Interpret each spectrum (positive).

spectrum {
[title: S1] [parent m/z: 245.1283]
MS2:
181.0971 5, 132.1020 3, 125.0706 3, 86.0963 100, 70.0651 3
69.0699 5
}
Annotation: [M+H]+ of C14H16N2O2; a weak lead is cyclo(L-Phe-D-Pro), O=C1NC(Cc2ccccc2)C(=O)N2CCCC12 or something close to it. (p = 0.64) The spectrum may be mixed. Retention time: 69 s. CE 50.
Fragment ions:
- 69.0699: C5H9+
- 86.0963: C5H12N+
- 181.0971: C9H13N2O2+
Ranked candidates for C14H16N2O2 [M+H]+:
- 44% cyclo(L-Phe-D-Pro), O=C1NC(Cc2ccccc2)C(=O)N2CCCC12
- 56% something else

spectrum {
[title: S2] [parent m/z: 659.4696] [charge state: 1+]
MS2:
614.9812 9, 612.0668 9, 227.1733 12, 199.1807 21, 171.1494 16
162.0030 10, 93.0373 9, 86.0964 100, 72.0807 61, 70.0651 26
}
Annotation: Ion formula probably C32H63N6O8+. (p = 0.84). Retention time: 69 s. CE 50.
Fragment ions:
- 70.0651: C4H8N+
- 72.0807: C4H10N+
- 86.0964: C5H12N+
- 162.0030: C4H4NO6+
- 171.1494: C9H19N2O+
- 199.1807: C11H23N2O+
Ranked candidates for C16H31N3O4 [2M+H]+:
- 18% Val-Leu-Val, CC(C)CC(NC(=O)C(N)C(C)C)C(=O)NC(C(=O)O)C(C)C
- 8% Val-Val-Ile, CCC(C)C(NC(=O)C(NC(=O)C(N)C(C)C)C(C)C)C(=O)O
- 5% Val-Ile-Val, CCC(C)C(NC(=O)C(N)C(C)C)C(=O)NC(C(=O)O)C(C)C
- 4% Val-Val-Leu, CC(C)CC(NC(=O)C(NC(=O)C(N)C(C)C)C(C)C)C(=O)O
- 65% something else

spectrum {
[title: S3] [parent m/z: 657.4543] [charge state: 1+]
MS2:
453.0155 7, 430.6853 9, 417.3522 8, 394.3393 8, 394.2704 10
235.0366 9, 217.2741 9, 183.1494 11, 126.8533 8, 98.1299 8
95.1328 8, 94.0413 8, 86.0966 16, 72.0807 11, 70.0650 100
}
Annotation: By mass alone: 86.0966 C5H12N+, 72.0807 C4H10N+, 70.0650 C4H8N+. Possible markers: 86.0966 (leucine or isoleucine immonium), 70.0650 (proline immonium). Retention time: 69 s. CE 50.

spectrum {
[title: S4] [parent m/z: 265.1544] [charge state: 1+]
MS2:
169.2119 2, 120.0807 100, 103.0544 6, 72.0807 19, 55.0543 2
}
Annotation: Likely Phenylalanylvaline, CC(C)C(NC(=O)C(N)Cc1ccccc1)C(=O)O or a close isomer (C14H20N2O3, [M+H]+). Class: Carboxylic acids and derivatives. (p = 0.79). Retention time: 69 s. CE 50.
Fragment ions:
- 72.0807: C4H10N+
- 103.0544: C8H7+
- 120.0807: C8H10N+
Ranked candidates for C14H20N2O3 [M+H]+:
- 79% Phenylalanylvaline, CC(C)C(NC(=O)C(N)Cc1ccccc1)C(=O)O
- 21% something else

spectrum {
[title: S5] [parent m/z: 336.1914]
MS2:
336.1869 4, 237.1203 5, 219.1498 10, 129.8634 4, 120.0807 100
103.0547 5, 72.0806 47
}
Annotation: Likely formula C17H25N3O4 ([M+H]+, ion C17H26N3O4+). (p = 1.00). Retention time: 70 s. CE 50.
Fragment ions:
- 72.0806: C4H10N+
- 103.0547: C8H7+
- 120.0807: C8H10N+
- 219.1498: C13H19N2O+
Ranked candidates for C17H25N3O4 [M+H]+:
- 30% Phe-Val-Ala, CC(NC(=O)C(NC(=O)C(N)Cc1ccccc1)C(C)C)C(=O)O
- 9% Val-Phe-Ala, CC(NC(=O)C(Cc1ccccc1)NC(=O)C(N)C(C)C)C(=O)O
- 4% Val-Ala-Phe, CC(NC(=O)C(N)C(C)C)C(=O)NC(Cc1ccccc1)C(=O)O
- 57% something else

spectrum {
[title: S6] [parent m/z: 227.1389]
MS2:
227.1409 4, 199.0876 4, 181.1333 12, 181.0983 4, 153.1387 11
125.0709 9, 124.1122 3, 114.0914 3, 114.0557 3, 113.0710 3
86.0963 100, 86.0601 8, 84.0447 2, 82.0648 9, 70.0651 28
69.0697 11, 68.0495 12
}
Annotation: Likely formula C11H18N2O3 ([M+H]+, ion C11H19N2O3+). Class: Carboxylic acids and derivatives. (p = 0.87) The spectrum may be mixed. Retention time: 70 s. CE 50.
Fragment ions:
- 68.0495: C4H6N+
- 69.0697: C5H9+
- 70.0651: C4H8N+
- 82.0648: C5H8N+
- 86.0601: C4H8NO+
- 86.0963: C5H12N+
- 125.0709: C6H9N2O+
- 153.1387: C9H17N2+
- 181.1333: C10H17N2O+
- 227.1409: C11H19N2O3+ (precursor)
Ranked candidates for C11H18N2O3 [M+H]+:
- 8% CCC(C)C1NC(=O)C2C(O)CCN2C1=O
- 5% CCC(C)C1NC(=O)C2CCC(O)N2C1=O
- 4% cyclo(2-Hydroxy-Pro-Leu), CC(C)CC1NC(=O)C2(O)CCCN2C1=O
- 4% Staphyloamide A, CCC(C)C1NC(=O)C2(O)CCCN2C1=O
- 3% CC(C)CC1NC(=O)C2C(O)CCN2C1=O
- 76% something else

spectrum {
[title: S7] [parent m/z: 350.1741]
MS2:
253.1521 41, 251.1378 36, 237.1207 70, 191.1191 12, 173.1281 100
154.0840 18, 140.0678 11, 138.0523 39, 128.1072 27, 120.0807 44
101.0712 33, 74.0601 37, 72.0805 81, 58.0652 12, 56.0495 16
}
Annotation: Likely formula C14H27N3O5S ([M+H]+, ion C14H28N3O5S+). A better scan would help confirm this. (p = 0.92) The spectrum may be mixed. Retention time: 70 s. CE 50.
Fragment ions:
- 56.0495: C3H6N+
- 58.0652: C3H8N+
- 72.0805: C4H10N+
- 74.0601: C3H8NO+
- 101.0712: C4H9N2O+
- 120.0807: C8H10N+
- 128.1072: C7H14NO+
- 173.1281: C8H17N2O2+
Ranked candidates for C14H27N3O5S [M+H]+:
- 43% Thr-Val-Met, CSCCC(NC(=O)C(NC(=O)C(N)C(C)O)C(C)C)C(=O)O
- 57% something else

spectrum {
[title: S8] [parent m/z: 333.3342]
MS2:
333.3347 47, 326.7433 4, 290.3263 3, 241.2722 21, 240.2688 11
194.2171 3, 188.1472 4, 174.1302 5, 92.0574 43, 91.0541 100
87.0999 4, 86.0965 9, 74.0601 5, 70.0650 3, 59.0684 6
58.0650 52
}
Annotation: Likely Benzyl-dimethyl-tetradecylammonium, CCCCCCCCCCCCCC[N+](C)(C)Cc1ccccc1 or a close isomer (C23H42N, [M]+). Class: Benzene and substituted derivatives. What was isolated is the M+1 isotope of that ion. (p = 0.89). Retention time: 70 s. CE 50.

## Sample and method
MS platform: Thermo Orbitrap Exploris 240
Run type: pooled QC
This injection: material: Bacterial cells
Title: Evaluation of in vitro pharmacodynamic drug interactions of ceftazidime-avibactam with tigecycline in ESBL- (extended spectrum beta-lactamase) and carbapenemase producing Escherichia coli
